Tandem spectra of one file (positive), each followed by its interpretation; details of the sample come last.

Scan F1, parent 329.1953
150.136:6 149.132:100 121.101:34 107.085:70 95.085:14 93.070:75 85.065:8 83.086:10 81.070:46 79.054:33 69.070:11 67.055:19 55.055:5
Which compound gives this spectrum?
Likely formula C17H28O6 ([M+H]+, ion C17H29O6+). Likely class: Carboxylic acids and derivatives. Retention 5.5 min.
Annotated peaks: 149.132 C11H17+ (loss of C6H12O6); 121.101 C9H13+; 107.085 C8H11+; 95.085 C7H11+; 93.070 C7H9+; 85.065 C5H9O+; 83.086 C6H11+; 81.070 C6H9+; 79.054 C6H7+; 69.070 C5H9+; 67.055 C5H7+; 55.055 C4H7+

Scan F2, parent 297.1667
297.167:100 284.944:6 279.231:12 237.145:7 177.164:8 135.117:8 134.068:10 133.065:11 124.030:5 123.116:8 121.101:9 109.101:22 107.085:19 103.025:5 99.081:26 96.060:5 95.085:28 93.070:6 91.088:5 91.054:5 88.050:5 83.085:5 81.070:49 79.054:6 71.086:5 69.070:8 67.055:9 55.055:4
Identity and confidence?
Ion formula probably C14H26NaO5+. The call may need more than this one scan. Retention 5.5 min.
Annotated peaks: 297.167 C14H26NaO5+ (precursor); 237.145 C12H22NaO3+ (loss of C2H4O2); 177.164 C13H21+ (loss of CH5NaO5); 135.117 C10H15+ (loss of C4H11NaO5); 133.065 C9H9O+ (loss of C5H17NaO4); 123.116 C9H15+ (loss of C5H11NaO5); 121.101 C9H13+ (loss of C5H13NaO5); 109.101 C8H13+ (loss of C6H13NaO5); 107.085 C8H11+ (loss of C6H15NaO5); 99.081 C6H11O+ (loss of C8H15NaO4); 95.085 C7H11+; 93.070 C7H9+; 91.054 C7H7+; 83.085 C6H11+; 81.070 C6H9+; 79.054 C6H7+; 71.086 C5H11+; 69.070 C5H9+; 67.055 C5H7+; 55.055 C4H7+

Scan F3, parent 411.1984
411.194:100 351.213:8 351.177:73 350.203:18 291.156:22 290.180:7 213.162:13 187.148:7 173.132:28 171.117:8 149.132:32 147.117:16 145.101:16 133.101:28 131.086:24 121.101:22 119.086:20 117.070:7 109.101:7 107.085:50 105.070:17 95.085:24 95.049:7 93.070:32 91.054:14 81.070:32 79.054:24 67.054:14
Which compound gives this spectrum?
Neutral losses: C2H4O2 to 351.177. Low-mass fragments fit 173.132 C13H17+, 171.117 C13H15+, 149.132 C11H17+, 147.117 C11H15+, 145.101 C11H13+, 121.101 C9H13+, 119.086 C9H11+, 117.070 C9H9+, 109.101 C8H13+, 107.085 C8H11+, 105.070 C8H9+, 95.085 C7H11+, 95.049 C6H7O+, 93.070 C7H9+, 91.054 C7H7+, 81.070 C6H9+, 79.054 C6H7+, 67.054 C5H7+. Possible markers: 91.054 (benzyl or tropylium). Tentative formulas, best first: C19H32NaO8+ 0.23. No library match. Retention 5.6 min.

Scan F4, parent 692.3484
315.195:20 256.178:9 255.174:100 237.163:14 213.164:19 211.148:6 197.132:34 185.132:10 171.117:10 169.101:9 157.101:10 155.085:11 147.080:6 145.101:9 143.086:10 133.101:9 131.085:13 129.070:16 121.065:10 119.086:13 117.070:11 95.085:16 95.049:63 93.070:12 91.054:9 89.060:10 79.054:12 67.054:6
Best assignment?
Tentative formulas, best first: C32H54NO15+ 0.75. If right, neutral C32H50O15, [M+NH4]+. If C32H54NO15+: main product ions: 315.195 C20H27O3+, 255.174 C18H23O+, 237.163 C18H21+, 213.164 C16H21+, 211.148 C16H19+, 197.132 C15H17+, 185.132 C14H17+, 171.117 C13H15+, 169.101 C13H13+, 157.101 C12H13+, 155.085 C12H11+, 147.080 C10H11O+, 145.101 C11H13+, 143.086 C11H11+, 131.085 C10H11+, 129.070 C10H9+, 121.065 C8H9O+, 119.086 C9H11+, 117.070 C9H9+, 95.085 C7H11+, 95.049 C6H7O+, 93.070 C7H9+, 91.054 C7H7+, 89.060 C4H9O2+, 79.054 C6H7+, 67.054 C5H7+. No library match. Retention 5.6 min.

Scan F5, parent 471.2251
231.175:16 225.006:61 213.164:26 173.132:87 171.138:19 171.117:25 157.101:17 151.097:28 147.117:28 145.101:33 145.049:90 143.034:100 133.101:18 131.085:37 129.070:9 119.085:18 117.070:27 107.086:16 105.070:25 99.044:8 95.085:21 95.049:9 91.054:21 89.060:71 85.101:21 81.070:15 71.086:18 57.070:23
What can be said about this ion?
Likely formula C20H38O10S ([M+H]+, ion C20H39O10S+). Retention 5.6 min.
Annotated peaks: 231.175 C16H23O+; 225.006 C6H9O7S+; 213.164 C16H21+; 173.132 C13H17+; 171.138 C10H19O2+; 171.117 C13H15+; 157.101 C12H13+; 151.097 C6H15O4+; 147.117 C11H15+; 145.101 C11H13+; 145.049 C6H9O4+; 143.034 C6H7O4+; 131.085 C10H11+; 129.070 C10H9+; 119.085 C9H11+; 117.070 C9H9+; 107.086 C8H11+; 105.070 C8H9+; 99.044 C5H7O2+; 95.085 C7H11+; 95.049 C6H7O+; 91.054 C7H7+; 89.060 C4H9O2+; 85.101 C6H13+; 81.070 C6H9+; 71.086 C5H11+; 57.070 C4H9+

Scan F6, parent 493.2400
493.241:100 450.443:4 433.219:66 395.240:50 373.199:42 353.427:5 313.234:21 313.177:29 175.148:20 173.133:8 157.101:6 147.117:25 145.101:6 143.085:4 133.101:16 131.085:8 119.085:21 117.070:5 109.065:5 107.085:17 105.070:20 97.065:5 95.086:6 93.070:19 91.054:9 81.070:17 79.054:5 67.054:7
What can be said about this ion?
Likely formula C24H38O9 ([M+Na]+, ion C24H38NaO9+). Retention 5.6 min.
Annotated peaks: 493.241 C24H38NaO9+ (precursor); 433.219 C22H34NaO7+ (loss of C2H4O2); 395.240 C20H36NaO6+ (loss of C4H2O3); 373.199 C20H30NaO5+ (loss of C4H8O4); 313.234 C16H34NaO4+ (loss of C8H4O5); 313.177 C18H26NaO3+ (loss of C6H12O6); 175.148 C13H19+; 173.133 C13H17+; 157.101 C12H13+; 147.117 C11H15+; 145.101 C11H13+; 143.085 C11H11+; 131.085 C10H11+; 119.085 C9H11+; 117.070 C9H9+; 109.065 C7H9O+; 107.085 C8H11+; 105.070 C8H9+; 97.065 C6H9O+; 95.086 C7H11+; 93.070 C7H9+; 91.054 C7H7+; 81.070 C6H9+; 79.054 C6H7+; 67.054 C5H7+

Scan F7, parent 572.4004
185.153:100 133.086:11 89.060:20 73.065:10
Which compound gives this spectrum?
Tentatively CCCCCCCCC(=O)OCCOCCOCCOCCOCCOCCOCCOCCOCCO (C27H54O11, [M+NH4]+). Retention 5.6 min.
Annotated peaks: 185.153 C11H21O2+; 89.060 C4H9O2+; 73.065 C4H9O+
Structure candidates for C27H54O11 [M+NH4]+, most likely first: CCCCCCCCC(=O)OCCOCCOCCOCCOCCOCCOCCOCCOCCO: 63%; none of these: 37%

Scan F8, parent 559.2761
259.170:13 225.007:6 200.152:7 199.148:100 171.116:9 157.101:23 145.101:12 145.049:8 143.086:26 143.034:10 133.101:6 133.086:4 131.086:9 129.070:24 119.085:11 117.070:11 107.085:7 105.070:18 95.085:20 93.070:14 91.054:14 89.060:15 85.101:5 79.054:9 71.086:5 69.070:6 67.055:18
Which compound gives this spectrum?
Ion formula probably C27H43O12+. Retention 5.6 min.
Annotated peaks: 259.170 C17H23O2+; 199.148 C15H19+; 171.116 C13H15+; 157.101 C12H13+; 145.101 C11H13+; 145.049 C6H9O4+; 143.086 C11H11+; 143.034 C6H7O4+; 131.086 C10H11+; 129.070 C10H9+; 119.085 C9H11+; 117.070 C9H9+; 107.085 C8H11+; 105.070 C8H9+; 95.085 C7H11+; 93.070 C7H9+; 91.054 C7H7+; 89.060 C4H9O2+; 85.101 C6H13+; 79.054 C6H7+; 71.086 C5H11+; 69.070 C5H9+; 67.055 C5H7+

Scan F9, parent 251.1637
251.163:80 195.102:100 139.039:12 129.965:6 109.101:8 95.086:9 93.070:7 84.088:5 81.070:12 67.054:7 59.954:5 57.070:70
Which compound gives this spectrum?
Tentatively 3,5-Di-Tert-Butyl-4-Hydroxybenzoic Acid, CC(C)(C)c1cc(C(=O)O)cc(C(C)(C)C)c1O (C15H22O3, [M+H]+). Likely class: Benzene and substituted derivatives. Retention 5.7 min.
Annotated peaks: 251.163 C15H23O3+ (precursor); 195.102 C11H15O3+ (loss of C4H8); 139.039 C7H7O3+ (loss of C8H16); 109.101 C8H13+ (loss of C7H10O3); 95.086 C7H11+ (loss of C8H12O3); 93.070 C7H9+ (loss of C8H14O3); 81.070 C6H9+ (loss of C9H14O3); 67.054 C5H7+ (loss of C10H16O3); 57.070 C4H9+ (loss of C11H14O3)
Structure candidates for C15H22O3 [M+H]+, most likely first: 3,5-Di-Tert-Butyl-4-Hydroxybenzoic Acid, CC(C)(C)c1cc(C(=O)O)cc(C(C)(C)C)c1O: 69%; none of these: 31%

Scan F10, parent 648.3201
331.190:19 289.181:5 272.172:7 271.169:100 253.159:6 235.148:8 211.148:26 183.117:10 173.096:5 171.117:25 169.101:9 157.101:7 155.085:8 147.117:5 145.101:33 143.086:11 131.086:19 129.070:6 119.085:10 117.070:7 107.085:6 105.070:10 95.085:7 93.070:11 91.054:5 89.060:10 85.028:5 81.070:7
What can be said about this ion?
Ion formula probably C30H50NO14+. Retention 5.7 min.
Annotated peaks: 331.190 C20H27O4+; 289.181 C18H25O3+; 271.169 C18H23O2+; 253.159 C18H21O+; 235.148 C18H19+; 211.148 C16H19+; 183.117 C14H15+; 173.096 C12H13O+; 171.117 C13H15+; 169.101 C13H13+; 157.101 C12H13+; 155.085 C12H11+; 147.117 C11H15+; 145.101 C11H13+; 143.086 C11H11+; 131.086 C10H11+; 129.070 C10H9+; 119.085 C9H11+; 117.070 C9H9+; 107.085 C8H11+; 105.070 C8H9+; 95.085 C7H11+; 93.070 C7H9+; 91.054 C7H7+; 89.060 C4H9O2+; 85.028 C4H5O2+; 81.070 C6H9+

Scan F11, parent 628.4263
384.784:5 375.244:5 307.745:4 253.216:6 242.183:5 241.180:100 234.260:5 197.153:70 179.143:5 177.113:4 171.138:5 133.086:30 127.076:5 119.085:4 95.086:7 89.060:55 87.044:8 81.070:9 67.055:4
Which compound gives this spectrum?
Likely formula C30H58O12 ([M+NH4]+, ion C30H62NO12+). Retention 5.7 min.
Annotated peaks: 253.216 C16H29O2+; 241.180 C14H25O3+; 197.153 C12H21O2+; 179.143 C12H19O+; 177.113 C8H17O4+; 171.138 C10H19O2+; 127.076 C7H11O2+; 119.085 C9H11+; 95.086 C7H11+; 89.060 C4H9O2+; 87.044 C4H7O2+; 81.070 C6H9+; 67.055 C5H7+
Structure candidates for C30H58O12 [M+NH4]+, most likely first: C=CCCCCCCCC(=O)OCCOCCOCCOCCOCCOCCOCCOCCOCCOCCO (in silico): 13%; none of these: 87%

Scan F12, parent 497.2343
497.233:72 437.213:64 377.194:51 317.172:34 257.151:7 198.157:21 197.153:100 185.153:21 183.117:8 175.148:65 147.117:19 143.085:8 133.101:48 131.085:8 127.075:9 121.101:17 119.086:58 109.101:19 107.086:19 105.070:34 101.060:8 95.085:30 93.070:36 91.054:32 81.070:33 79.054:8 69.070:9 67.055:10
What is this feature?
Likely formula C23H38O10 ([M+Na]+, ion C23H38NaO10+). Likely class: Carboxylic acids and derivatives. Another ion of the same compound would help confirm this. Retention 5.7 min.
Annotated peaks: 497.233 C23H38NaO10+ (precursor); 437.213 C21H34NaO8+ (loss of C2H4O2); 377.194 C19H30NaO6+ (loss of C4H8O4); 317.172 C17H26NaO4+ (loss of C6H12O6); 257.151 C15H22NaO2+; 197.153 C12H21O2+; 185.153 C11H21O2+; 183.117 C14H15+; 175.148 C13H19+; 147.117 C11H15+; 143.085 C11H11+; 131.085 C10H11+; 127.075 C7H11O2+; 121.101 C9H13+; 119.086 C9H11+; 109.101 C8H13+; 107.086 C8H11+; 105.070 C8H9+; 101.060 C5H9O2+; 95.085 C7H11+; 93.070 C7H9+; 91.054 C7H7+; 81.070 C6H9+; 79.054 C6H7+; 69.070 C5H9+; 67.055 C5H7+

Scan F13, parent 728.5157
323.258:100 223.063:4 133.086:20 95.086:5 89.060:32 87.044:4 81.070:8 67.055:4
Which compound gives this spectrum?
Ion formula probably C36H74NO13+. Retention 5.7 min.
Annotated peaks: 323.258 C20H35O3+; 95.086 C7H11+; 89.060 C4H9O2+; 87.044 C4H7O2+; 81.070 C6H9+; 67.055 C5H7+

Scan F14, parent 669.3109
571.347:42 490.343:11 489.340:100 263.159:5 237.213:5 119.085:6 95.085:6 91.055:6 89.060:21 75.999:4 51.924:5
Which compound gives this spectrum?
Ion formula probably C28H54NaO14S+. Retention 5.7 min.
Annotated peaks: 571.347 C28H52NaO10+ (loss of H2O4S); 119.085 C9H11+; 95.085 C7H11+; 91.055 C7H7+; 89.060 C4H9O2+

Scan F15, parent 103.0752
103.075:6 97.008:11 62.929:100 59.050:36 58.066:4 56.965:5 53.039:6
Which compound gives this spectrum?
Likely formula C5H10O2 ([M+H]+, ion C5H11O2+). Some main peaks are unassigned, so the spectrum may be mixed. Retention 5.7 min.

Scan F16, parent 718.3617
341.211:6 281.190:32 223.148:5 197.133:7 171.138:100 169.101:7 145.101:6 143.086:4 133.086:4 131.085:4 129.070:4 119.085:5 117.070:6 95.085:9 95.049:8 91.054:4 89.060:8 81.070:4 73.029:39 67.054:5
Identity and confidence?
Likely formula C34H52O15 ([M+NH4]+, ion C34H56NO15+). Retention 5.7 min.
Annotated peaks: 341.211 C22H29O3+; 281.190 C20H25O+; 223.148 C17H19+; 197.133 C15H17+; 171.138 C10H19O2+; 169.101 C13H13+; 145.101 C11H13+; 143.086 C11H11+; 131.085 C10H11+; 129.070 C10H9+; 119.085 C9H11+; 117.070 C9H9+; 95.085 C7H11+; 95.049 C6H7O+; 91.054 C7H7+; 89.060 C4H9O2+; 81.070 C6H9+; 73.029 C3H5O2+; 67.054 C5H7+

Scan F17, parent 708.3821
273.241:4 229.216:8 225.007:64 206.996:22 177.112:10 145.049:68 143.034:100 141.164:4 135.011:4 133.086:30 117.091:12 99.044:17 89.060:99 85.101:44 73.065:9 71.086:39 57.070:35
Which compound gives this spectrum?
Low-mass fragments fit 145.049 C6H9O4+, 143.034 C6H7O4+, 117.091 C6H13O2+, 99.044 C5H7O2+, 89.060 C4H9O2+, 85.101 C6H13+, 73.065 C4H9O+, 71.086 C5H11+, 57.070 C4H9+. Possible markers: 89.060 (polyethylene glycol unit). No formula scored well. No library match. Retention 5.7 min.

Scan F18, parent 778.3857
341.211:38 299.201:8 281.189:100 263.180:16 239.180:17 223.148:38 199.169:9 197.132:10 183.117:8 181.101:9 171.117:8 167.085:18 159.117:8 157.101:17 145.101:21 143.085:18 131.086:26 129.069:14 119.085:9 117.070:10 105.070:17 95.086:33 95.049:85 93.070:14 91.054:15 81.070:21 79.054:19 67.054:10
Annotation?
Ion formula probably C36H60NO17+. Retention 5.8 min.
Annotated peaks: 341.211 C22H29O3+; 299.201 C20H27O2+; 281.189 C20H25O+; 263.180 C20H23+; 239.180 C18H23+; 223.148 C17H19+; 199.169 C12H23O2+; 197.132 C15H17+; 183.117 C14H15+; 181.101 C14H13+; 171.117 C13H15+; 167.085 C13H11+; 159.117 C12H15+; 157.101 C12H13+; 145.101 C11H13+; 143.085 C11H11+; 131.086 C10H11+; 129.069 C10H9+; 119.085 C9H11+; 117.070 C9H9+; 105.070 C8H9+; 95.086 C7H11+; 95.049 C6H7O+; 93.070 C7H9+; 91.054 C7H7+; 81.070 C6H9+; 79.054 C6H7+; 67.054 C5H7+

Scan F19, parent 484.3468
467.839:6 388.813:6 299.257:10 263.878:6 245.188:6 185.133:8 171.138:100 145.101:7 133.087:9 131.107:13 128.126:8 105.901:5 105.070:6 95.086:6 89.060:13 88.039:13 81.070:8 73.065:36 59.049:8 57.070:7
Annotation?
Low-mass fragments fit 171.138 C10H19O2+, 145.101 C11H13+, 131.107 C7H15O2+, 105.070 C8H9+, 95.086 C7H11+, 89.060 C4H9O2+, 88.039 C3H6NO2+, 81.070 C6H9+, 73.065 C4H9O+, 59.049 C3H7O+, 57.070 C4H9+. Tentative formulas, best first: C23H50NO9+ 0.29. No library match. Retention 5.8 min.

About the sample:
Organism or sample type: Homo sapiens
Mass spectrometer: Q Exactive
Study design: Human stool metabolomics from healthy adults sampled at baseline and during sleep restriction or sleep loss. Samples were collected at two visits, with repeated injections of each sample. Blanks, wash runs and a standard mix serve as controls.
Sample: extract: ethanol-water (9:1); method: C18 reverse phase, positive mode, Q Exactive; material: stool; time: visit 2; treatment: baseline (normal sleep)
Study: ONR Primary - Stool
MassIVE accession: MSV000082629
